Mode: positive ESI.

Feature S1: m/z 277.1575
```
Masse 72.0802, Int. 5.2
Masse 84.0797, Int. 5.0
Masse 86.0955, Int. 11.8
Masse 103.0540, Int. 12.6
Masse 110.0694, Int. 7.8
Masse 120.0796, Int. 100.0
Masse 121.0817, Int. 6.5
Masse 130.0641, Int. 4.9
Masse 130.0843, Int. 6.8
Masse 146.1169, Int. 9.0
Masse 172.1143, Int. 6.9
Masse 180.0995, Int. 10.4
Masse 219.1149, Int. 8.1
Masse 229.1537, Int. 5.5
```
Ion formula probably C12H25N2O3S+. The call may need more than this one scan. Confidence 0.62. Retention 3.0 min.
Assigned peaks: 72.0802 C4H10N+; 84.0797 C5H10N+; 86.0955 C5H12N+; 103.0540 C8H7+; 130.0641 C9H8N+; 130.0843 C6H12NO2+; 146.1169 C7H16NO2+; 172.1143 C9H18NS+; 180.0995 C10H14NO2+ (C2H11NOS lost); 219.1149 C9H19N2O2S+ (C3H6O lost); 229.1537 C11H21N2O3+ (CH4S lost)

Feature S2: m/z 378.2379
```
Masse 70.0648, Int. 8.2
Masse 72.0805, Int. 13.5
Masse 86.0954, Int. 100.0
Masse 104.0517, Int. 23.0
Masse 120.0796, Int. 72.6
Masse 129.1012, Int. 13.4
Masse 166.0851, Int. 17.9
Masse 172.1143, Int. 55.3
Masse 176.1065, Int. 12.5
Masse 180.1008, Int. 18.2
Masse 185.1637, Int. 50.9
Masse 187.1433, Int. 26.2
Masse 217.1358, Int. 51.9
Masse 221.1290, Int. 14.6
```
[M+H]+ of C20H31N3O4; a weak lead is Val-Leu-Phe, CC(C)CC(NC(=O)C(N)C(C)C)C(=O)NC(Cc1ccccc1)C(=O)O or something close to it. Confidence 0.51. Retention 3.1 min.
Assigned peaks: 70.0648 C4H8N+; 72.0805 C4H10N+; 86.0954 C5H12N+; 129.1012 C6H13N2O+; 166.0851 C9H12NO2+; 180.1008 C10H14NO2+; 185.1637 C10H21N2O+; 187.1433 C9H19N2O2+

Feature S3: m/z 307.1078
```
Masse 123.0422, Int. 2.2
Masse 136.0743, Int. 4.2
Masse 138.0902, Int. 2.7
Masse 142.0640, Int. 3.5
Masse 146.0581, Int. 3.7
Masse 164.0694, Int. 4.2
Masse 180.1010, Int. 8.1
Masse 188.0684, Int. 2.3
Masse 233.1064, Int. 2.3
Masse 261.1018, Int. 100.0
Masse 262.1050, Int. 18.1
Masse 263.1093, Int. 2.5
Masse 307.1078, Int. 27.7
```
Composition C18H15N2O3+; not identified further. A better scan would help confirm this. Retention 3.1 min.

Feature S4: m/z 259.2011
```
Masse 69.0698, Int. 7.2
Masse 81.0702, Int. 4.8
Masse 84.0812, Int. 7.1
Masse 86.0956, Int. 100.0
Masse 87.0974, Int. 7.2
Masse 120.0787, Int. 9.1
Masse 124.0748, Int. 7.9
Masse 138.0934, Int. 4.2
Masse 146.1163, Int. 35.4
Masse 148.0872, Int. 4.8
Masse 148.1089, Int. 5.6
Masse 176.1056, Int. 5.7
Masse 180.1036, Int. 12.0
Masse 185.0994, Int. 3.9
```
C13H27N2O3+; most likely C13H26N2O3 as [M+H]+. No structure assigned. Likely class: Carboxylic acids and derivatives. A better scan would help confirm this. Confidence 0.77. Retention 3.1 min.
Assigned peaks: 69.0698 C5H9+; 86.0956 C5H12N+; 124.0748 C7H10NO+; 146.1163 C7H16NO2+

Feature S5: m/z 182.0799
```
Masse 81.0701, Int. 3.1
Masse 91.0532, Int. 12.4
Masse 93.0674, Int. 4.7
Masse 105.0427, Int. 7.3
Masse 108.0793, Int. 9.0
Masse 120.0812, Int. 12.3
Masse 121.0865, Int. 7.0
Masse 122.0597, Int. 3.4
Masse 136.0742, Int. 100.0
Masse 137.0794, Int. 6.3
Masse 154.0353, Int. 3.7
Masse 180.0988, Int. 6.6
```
C9H12NO3+; most likely C9H11NO3 as [M+H]+. No structure assigned. A better scan would help confirm this. Confidence 0.91. Retention 3.1 min.
Assigned peaks: 91.0532 C7H7+ (C2H5NO3 lost); 108.0793 C7H10N+ (C2H2O3 lost); 136.0742 C8H10NO+ (CH2O2 lost)

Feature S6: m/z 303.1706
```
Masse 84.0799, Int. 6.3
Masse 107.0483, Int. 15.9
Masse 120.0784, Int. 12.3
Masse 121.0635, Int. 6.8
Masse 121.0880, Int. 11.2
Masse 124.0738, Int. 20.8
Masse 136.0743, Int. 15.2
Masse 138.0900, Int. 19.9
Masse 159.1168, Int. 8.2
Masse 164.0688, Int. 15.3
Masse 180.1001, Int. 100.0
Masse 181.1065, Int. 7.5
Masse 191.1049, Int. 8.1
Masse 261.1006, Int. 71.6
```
C17H23N2O3+; most likely C17H22N2O3 as [M+H]+. No structure assigned. A better scan would help confirm this. Confidence 0.70. Retention 3.1 min.
Assigned peaks: 84.0799 C5H10N+; 107.0483 C7H7O+; 121.0635 C8H9O+; 121.0880 C8H11N+•; 124.0738 C7H10NO+; 136.0743 C8H10NO+; 138.0900 C8H12NO+; 164.0688 C9H10NO2+; 180.1001 C10H14NO2+; 191.1049 C12H15O2+

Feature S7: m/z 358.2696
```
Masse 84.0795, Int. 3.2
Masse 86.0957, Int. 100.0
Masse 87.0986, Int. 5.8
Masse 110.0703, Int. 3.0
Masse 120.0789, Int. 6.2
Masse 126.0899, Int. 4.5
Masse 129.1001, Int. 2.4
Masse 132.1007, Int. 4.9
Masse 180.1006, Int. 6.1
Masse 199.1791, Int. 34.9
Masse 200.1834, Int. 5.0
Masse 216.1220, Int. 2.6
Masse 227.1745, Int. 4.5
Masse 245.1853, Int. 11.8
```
C18H36N3O4+; most likely C18H35N3O4 as [M+H]+. No structure assigned. Confidence 0.95. Retention 3.2 min.
Chance of each structure for C18H35N3O4 [M+H]+: Leu-leu-leu, CC(C)CC(N)C(=O)NC(CC(C)C)C(=O)NC(CC(C)C)C(=O)O (0.15); Ile-Ile-Ile, CCC(C)C(N)C(=O)NC(C(=O)NC(C(=O)O)C(C)CC)C(C)CC (0.04); other (0.81)
Assigned peaks: 86.0957 C5H12N+; 126.0899 C7H12NO+; 132.1007 C6H14NO2+; 180.1006 C10H14NO2+; 199.1791 C11H23N2O+; 227.1745 C12H23N2O2+; 245.1853 C15H23N3+•

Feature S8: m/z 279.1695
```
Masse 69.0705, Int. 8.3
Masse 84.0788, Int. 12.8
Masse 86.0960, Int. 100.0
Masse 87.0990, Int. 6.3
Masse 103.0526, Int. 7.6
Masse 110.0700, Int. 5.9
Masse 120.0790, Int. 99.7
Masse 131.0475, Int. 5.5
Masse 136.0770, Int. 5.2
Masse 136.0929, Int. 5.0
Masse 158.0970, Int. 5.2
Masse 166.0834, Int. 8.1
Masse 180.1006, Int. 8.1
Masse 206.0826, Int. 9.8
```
[M+H]+ of C15H22N2O3; a weak lead is H-Leu-Phe-OH, CC(C)CC(N)C(=O)NC(Cc1ccccc1)C(=O)O or something close to it. A better scan would help confirm this. Confidence 0.53. Retention 3.2 min.
Chance of each structure for C15H22N2O3 [M+H]+: H-Leu-Phe-OH, CC(C)CC(N)C(=O)NC(Cc1ccccc1)C(=O)O (0.29); H-Ile-Phe, CCC(C)C(N)C(=O)NC(Cc1ccccc1)C(=O)O (0.18); other (0.53)
Assigned peaks: 86.0960 C5H12N+; 103.0526 C8H7+; 131.0475 C9H7O+; 180.1006 C10H14NO2+ (C5H9NO lost)

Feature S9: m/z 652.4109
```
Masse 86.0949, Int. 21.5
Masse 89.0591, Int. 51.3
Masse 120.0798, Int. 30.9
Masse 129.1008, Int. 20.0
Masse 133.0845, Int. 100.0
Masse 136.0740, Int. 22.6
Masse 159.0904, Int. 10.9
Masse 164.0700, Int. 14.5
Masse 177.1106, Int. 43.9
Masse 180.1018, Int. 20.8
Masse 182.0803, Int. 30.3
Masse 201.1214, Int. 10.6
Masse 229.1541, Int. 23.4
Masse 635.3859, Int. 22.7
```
Ion formula probably C28H62NO15+. A better scan would help confirm this. Confidence 0.75. Retention 3.2 min.
Assigned peaks: 89.0591 C4H9O2+; 133.0845 C6H13O3+; 164.0700 C9H10NO2+; 177.1106 C8H17O4+; 182.0803 C9H12NO3+

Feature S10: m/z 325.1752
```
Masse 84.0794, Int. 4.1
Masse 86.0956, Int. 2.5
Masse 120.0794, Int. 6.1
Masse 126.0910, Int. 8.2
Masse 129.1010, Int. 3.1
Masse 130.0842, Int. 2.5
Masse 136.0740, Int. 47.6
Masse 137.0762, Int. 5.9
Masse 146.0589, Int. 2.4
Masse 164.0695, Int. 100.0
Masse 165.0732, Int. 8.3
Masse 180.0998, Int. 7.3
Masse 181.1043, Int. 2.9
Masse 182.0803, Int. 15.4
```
Ion formula probably C16H25N2O5+. The call may need more than this one scan. Confidence 0.72. Retention 3.2 min.
Assigned peaks: 84.0794 C5H10N+; 126.0910 C7H12NO+; 136.0740 C8H10NO+; 164.0695 C9H10NO2+; 180.0998 C10H14NO2+; 182.0803 C9H12NO3+

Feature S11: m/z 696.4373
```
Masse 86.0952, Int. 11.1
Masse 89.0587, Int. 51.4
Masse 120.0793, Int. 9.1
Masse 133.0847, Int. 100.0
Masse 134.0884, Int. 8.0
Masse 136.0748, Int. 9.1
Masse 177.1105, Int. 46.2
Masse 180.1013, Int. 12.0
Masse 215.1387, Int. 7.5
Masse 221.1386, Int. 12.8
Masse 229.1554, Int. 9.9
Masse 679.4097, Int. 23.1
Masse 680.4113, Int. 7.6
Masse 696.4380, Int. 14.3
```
Likely HO-PEG15-OH, OCCOCCOCCOCCOCCOCCOCCOCCOCCOCCOCCOCCOCCOCCOCCO (C30H62O16, [M+NH4]+). Confidence 0.72. Retention 3.2 min.
Chance of each structure for C30H62O16 [M+NH4]+: HO-PEG15-OH, OCCOCCOCCOCCOCCOCCOCCOCCOCCOCCOCCOCCOCCOCCOCCO (0.72); other (0.28)
Assigned peaks: 89.0587 C4H9O2+ (piece *CCOCCO); 133.0847 C6H13O3+ (piece *CCOCCOCCO); 177.1105 C8H17O4+ (piece *CCOCCOCCOCCO); 221.1386 C13H19NO2+•; 696.4380 precursor

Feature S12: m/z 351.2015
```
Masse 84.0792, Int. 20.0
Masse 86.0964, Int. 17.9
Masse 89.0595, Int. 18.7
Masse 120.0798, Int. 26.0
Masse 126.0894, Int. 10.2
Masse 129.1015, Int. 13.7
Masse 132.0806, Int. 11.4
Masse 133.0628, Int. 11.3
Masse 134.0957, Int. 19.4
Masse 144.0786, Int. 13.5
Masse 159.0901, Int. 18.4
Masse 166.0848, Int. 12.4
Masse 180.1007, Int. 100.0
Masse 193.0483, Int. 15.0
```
Fragments with one fitting formula: 159.0901 C10H11N2+, 134.0957 C9H12N+, 129.1015 C6H13N2O+, 89.0595 C4H9O2+, 86.0964 C5H12N+. Retention 3.2 min.

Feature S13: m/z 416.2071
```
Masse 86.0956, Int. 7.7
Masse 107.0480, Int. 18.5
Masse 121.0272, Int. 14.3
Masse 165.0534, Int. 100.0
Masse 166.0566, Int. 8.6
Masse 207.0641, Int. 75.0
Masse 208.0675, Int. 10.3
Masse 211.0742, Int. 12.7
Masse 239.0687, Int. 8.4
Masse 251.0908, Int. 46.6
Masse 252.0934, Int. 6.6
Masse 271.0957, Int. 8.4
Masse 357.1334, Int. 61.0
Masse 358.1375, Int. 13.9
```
Ion formula probably C23H30NO6+. Confidence 0.55. Retention 3.2 min.
Assigned peaks: 86.0956 C5H12N+; 107.0480 C7H7O+; 121.0272 C7H5O2+; 165.0534 C9H9O3+; 207.0641 C11H11O4+; 211.0742 C14H11O2+; 239.0687 C15H11O3+; 251.0908 C16H13NO2+•

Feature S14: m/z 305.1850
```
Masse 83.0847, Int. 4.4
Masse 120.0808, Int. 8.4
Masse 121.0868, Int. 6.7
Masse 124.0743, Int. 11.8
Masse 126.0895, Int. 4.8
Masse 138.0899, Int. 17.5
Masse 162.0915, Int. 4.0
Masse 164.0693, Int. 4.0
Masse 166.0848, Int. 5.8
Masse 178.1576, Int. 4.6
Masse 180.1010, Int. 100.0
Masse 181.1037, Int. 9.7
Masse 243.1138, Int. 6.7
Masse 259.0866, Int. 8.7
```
Composition C17H25N2O3+; not identified further. A better scan would help confirm this. Confidence 0.92. Retention 3.3 min.
Assigned peaks: 83.0847 C6H11+; 124.0743 C7H10NO+; 126.0895 C7H12NO+; 138.0899 C8H12NO+; 166.0848 C9H12NO2+; 178.1576 C12H20N+; 180.1010 C10H14NO2+

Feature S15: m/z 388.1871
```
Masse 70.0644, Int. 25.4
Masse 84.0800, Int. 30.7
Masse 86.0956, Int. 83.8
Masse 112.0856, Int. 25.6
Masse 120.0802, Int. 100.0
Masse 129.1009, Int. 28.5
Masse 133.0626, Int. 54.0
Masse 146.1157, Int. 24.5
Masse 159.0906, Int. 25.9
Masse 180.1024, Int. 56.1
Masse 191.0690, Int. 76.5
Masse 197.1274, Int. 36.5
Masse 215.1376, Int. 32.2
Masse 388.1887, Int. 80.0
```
Fragments with one fitting formula: 159.0906 C10H11N2+, 112.0856 C5H10N3+, 86.0956 C5H12N+, 84.0800 C5H10N+, 70.0644 C4H8N+. Retention 3.3 min.

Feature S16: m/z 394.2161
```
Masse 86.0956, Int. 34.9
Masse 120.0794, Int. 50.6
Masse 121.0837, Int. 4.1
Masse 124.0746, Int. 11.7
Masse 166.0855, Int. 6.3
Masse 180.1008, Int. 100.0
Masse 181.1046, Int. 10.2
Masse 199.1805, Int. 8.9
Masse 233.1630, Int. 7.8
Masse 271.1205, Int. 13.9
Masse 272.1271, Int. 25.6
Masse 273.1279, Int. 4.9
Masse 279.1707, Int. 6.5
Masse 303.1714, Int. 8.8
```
Fragments with one fitting formula: 166.0855 C9H12NO2+, 124.0746 C7H10NO+, 86.0956 C5H12N+. Retention 3.3 min.

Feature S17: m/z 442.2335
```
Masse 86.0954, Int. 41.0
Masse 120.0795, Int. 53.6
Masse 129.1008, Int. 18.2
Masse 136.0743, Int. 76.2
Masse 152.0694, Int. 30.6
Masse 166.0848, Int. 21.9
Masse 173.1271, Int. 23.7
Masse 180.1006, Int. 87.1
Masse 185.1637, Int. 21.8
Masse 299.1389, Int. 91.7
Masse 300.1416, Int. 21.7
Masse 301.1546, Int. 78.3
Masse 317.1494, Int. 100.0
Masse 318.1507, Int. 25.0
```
Formula candidates: C24H32N3O5+ (89% of fragment height). Top candidate: [M+H]+ of C24H31N3O5. Under C24H32N3O5+: peaks explained: 317.1494 C22H21O2+, 301.1546 C22H21O+, 299.1389 C22H19O+, 185.1637 C10H21N2O+, 180.1006 C10H14NO2+, 173.1271 C8H17N2O2+, 166.0848 C9H12NO2+, 152.0694 C8H10NO2+, 136.0743 C8H10NO+, 129.1008 C6H13N2O+, 86.0954 C5H12N+. Retention 3.3 min.

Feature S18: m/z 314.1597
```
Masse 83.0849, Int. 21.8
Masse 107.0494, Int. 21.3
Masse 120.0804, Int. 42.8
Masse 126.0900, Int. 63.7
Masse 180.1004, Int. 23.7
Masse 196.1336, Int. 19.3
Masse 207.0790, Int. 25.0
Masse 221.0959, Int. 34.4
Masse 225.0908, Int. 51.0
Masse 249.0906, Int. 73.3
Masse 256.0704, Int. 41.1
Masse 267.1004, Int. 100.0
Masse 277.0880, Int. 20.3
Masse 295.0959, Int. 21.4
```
Fragments with one fitting formula: 83.0849 C6H11+. Retention 3.3 min.

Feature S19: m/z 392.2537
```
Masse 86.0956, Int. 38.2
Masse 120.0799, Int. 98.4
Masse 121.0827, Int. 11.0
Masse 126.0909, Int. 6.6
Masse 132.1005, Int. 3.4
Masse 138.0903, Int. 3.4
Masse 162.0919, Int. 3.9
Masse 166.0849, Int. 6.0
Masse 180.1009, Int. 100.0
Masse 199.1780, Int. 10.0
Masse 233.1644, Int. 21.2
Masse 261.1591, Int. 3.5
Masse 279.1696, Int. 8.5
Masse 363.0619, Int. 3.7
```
[M+H]+ of C21H33N3O4; a weak lead is Leu-Ile-Phe, CCC(C)C(NC(=O)C(N)CC(C)C)C(=O)NC(Cc1ccccc1)C(=O)O or something close to it. Confidence 0.51. Retention 3.4 min.
Assigned peaks: 86.0956 C5H12N+; 126.0909 C7H12NO+; 166.0849 C9H12NO2+; 180.1009 C10H14NO2+; 199.1780 C11H23N2O+

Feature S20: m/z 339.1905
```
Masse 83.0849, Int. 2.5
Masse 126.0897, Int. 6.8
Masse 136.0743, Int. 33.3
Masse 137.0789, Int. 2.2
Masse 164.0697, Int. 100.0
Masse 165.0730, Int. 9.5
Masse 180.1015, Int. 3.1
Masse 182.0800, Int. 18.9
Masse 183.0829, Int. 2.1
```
Ion formula probably C17H27N2O5+. This ion alone may not settle the call. Confidence 0.56. Retention 3.4 min.
Assigned peaks: 126.0897 C7H12NO+; 136.0743 C8H10NO+; 164.0697 C9H10NO2+; 182.0800 C9H12NO3+

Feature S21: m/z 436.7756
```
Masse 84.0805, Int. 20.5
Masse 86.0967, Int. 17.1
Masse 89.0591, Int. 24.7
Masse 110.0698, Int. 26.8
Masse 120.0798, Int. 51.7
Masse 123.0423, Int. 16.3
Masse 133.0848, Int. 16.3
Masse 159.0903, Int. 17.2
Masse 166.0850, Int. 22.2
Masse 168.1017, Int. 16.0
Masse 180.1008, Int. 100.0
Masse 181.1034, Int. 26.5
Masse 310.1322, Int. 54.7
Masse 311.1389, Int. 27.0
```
Fragments with one fitting formula: 159.0903 C10H11N2+, 133.0848 C6H13O3+, 110.0698 C5H8N3+, 89.0591 C4H9O2+, 84.0805 C5H10N+. Retention 3.4 min.

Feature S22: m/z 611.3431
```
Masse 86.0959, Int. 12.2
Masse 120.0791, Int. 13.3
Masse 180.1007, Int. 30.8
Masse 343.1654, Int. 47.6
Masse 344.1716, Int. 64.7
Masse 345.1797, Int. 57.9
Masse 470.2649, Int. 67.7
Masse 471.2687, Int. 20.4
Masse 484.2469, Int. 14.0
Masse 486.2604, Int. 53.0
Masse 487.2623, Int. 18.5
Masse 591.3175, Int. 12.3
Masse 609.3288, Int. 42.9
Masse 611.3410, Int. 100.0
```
Ion formula probably C33H47N4O7+. This ion alone may not settle the call. Confidence 0.85. Retention 3.4 min.
Assigned peaks: 86.0959 C5H12N+; 180.1007 C10H14NO2+; 343.1654 C24H23O2+; 344.1716 C22H22N3O+; 345.1797 C22H23N3O+•; 470.2649 C31H36NO3+; 486.2604 C31H36NO4+; 611.3410 precursor

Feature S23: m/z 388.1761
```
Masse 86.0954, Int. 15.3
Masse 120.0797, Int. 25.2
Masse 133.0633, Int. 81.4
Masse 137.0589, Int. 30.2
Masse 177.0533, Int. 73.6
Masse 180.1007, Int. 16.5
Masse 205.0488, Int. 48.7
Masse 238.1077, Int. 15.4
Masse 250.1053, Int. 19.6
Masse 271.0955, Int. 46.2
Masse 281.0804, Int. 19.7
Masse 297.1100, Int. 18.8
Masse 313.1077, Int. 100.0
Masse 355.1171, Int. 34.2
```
Ion formula probably C21H26NO6+. A better scan would help confirm this. Confidence 0.88. Retention 3.5 min.
Assigned peaks: 86.0954 C5H12N+; 133.0633 C9H9O+; 137.0589 C8H9O2+; 177.0533 C10H9O3+; 180.1007 C10H14NO2+; 250.1053 C13H16NO4+; 271.0955 C19H13NO+•; 297.1100 C18H17O4+ (C3H9NO2 lost)

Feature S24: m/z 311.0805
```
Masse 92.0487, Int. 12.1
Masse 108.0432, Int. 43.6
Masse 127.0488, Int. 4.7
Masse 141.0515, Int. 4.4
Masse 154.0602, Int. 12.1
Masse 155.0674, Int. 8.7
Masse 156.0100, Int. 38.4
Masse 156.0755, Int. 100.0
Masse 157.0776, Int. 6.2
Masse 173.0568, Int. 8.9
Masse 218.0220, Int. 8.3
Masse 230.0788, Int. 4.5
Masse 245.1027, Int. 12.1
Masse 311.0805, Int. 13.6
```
Likely Sulfadimethoxine, COc1cc(NS(=O)(=O)c2ccc(N)cc2)nc(OC)n1 (C12H14N4O4S, [M+H]+). Likely class: Benzene and substituted derivatives. Confidence 0.79. Retention 3.5 min.
Chance of each structure for C12H14N4O4S [M+H]+: Sulfadimethoxine, COc1cc(NS(=O)(=O)c2ccc(N)cc2)nc(OC)n1 (0.79); sulphamoprine, COc1cc(OC)nc(NS(=O)(=O)c2ccc(N)cc2)n1 (0.09); Sulfadoxine, COc1ncnc(NS(=O)(=O)c2ccc(N)cc2)c1OC (0.05); other (0.07)
Assigned peaks: 92.0487 C6H6N+ (piece *c1ccc(N)cc1); 108.0432 C6H6NO+; 127.0488 C5H7N2O2+; 154.0602 C6H8N3O2+ (piece *Nc1cc(OC)nc(OC)n1); 156.0100 C6H6NO2S+ (piece *S(=O)(=O)c1ccc(N)cc1); 156.0755 C6H10N3O2+ (piece *Nc1cc(OC)nc(OC)n1); 218.0220 C6H8N3O4S+ (piece *S(=O)(=O)Nc1cc(OC)nc(OC)n1); 311.0805 precursor

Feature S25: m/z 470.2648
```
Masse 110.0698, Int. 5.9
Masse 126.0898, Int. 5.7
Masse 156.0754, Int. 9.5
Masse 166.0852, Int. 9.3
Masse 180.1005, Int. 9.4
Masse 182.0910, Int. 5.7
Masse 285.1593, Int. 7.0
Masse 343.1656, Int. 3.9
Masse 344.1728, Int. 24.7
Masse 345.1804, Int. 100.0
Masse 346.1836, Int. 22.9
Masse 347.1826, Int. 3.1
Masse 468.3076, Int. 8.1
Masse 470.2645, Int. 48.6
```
Fragments with one fitting formula: 166.0852 C9H12NO2+, 156.0754 C6H10N3O2+, 110.0698 C5H8N3+. Retention 3.5 min.

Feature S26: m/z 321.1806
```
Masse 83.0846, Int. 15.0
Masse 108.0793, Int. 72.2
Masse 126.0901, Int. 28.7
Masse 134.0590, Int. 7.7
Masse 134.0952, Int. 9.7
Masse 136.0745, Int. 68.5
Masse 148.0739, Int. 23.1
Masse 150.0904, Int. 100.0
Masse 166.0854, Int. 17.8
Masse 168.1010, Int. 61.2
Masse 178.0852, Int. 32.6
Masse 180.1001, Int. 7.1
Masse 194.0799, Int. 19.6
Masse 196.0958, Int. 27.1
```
C17H25N2O4+; most likely C17H24N2O4 as [M+H]+. No structure assigned. A better scan would help confirm this. Confidence 0.83. Retention 3.5 min.
Assigned peaks: 83.0846 C6H11+; 108.0793 C7H10N+; 126.0901 C7H12NO+; 134.0590 C8H8NO+; 134.0952 C9H12N+; 136.0745 C8H10NO+; 148.0739 C9H10NO+; 150.0904 C9H12NO+; 166.0854 C9H12NO2+; 168.1010 C9H14NO2+; 178.0852 C10H12NO2+; 180.1001 C10H14NO2+; 194.0799 C10H12NO3+; 196.0958 C10H14NO3+

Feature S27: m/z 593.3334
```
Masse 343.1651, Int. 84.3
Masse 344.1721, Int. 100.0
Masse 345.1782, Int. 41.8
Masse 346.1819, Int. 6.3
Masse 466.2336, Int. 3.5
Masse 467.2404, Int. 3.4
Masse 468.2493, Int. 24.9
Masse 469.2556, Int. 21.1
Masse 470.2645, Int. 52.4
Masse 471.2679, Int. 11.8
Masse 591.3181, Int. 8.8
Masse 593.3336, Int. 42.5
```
C33H45N4O6+; most likely C33H44N4O6 as [M+H]+. No structure assigned. Confidence 0.88. Retention 3.6 min.
Chance of each structure for C33H44N4O6 [M+H]+: CCC1=C(C)C(=O)NC1CC1=NC(=Cc2[nH]c(CC3NC(=O)C(CC)C3C)c(C)c2CCC(=O)O)C(CCC(=O)O)=C1C (in silico) (0.12); CCC=C(C)C(Cc1[nH]c(C=C2N=C(CC3NC(=O)C(C)=C3CC)C(C)=C2CCC(=O)O)c(CCC(=O)O)c1C)NC=O (0.04); other (0.84)
Assigned peaks: 344.1721 C22H22N3O+; 468.2493 C31H34NO3+; 469.2556 C28H37O6+; 470.2645 C31H36NO3+; 593.3336 precursor

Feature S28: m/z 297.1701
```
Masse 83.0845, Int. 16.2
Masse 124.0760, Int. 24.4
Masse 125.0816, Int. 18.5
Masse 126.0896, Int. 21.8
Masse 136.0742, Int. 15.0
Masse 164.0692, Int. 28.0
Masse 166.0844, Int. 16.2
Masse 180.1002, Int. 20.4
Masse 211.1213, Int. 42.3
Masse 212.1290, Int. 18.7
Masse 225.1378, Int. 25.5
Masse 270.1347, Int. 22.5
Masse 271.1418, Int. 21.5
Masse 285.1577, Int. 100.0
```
Fragments with one fitting formula: 83.0845 C6H11+. Retention 3.6 min.

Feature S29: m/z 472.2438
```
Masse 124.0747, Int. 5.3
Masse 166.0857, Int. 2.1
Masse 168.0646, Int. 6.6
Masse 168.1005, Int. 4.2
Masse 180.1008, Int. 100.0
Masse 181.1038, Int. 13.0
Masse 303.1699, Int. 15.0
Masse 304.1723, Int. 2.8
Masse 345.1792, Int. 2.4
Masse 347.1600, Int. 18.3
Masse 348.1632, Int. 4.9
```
Formula candidates: C25H34N3O6+ (91% of fragment height). Fragments with one fitting formula: 168.0646 C8H10NO3+, 124.0747 C7H10NO+. Retention 3.6 min.

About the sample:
Organism: Homo sapiens
Instrument: maXis
Study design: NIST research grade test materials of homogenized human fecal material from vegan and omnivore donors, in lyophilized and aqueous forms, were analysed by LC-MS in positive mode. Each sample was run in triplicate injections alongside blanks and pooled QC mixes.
Material: homogenized human fecal material
Method: positive polarity, maXis Q-TOF
Dataset: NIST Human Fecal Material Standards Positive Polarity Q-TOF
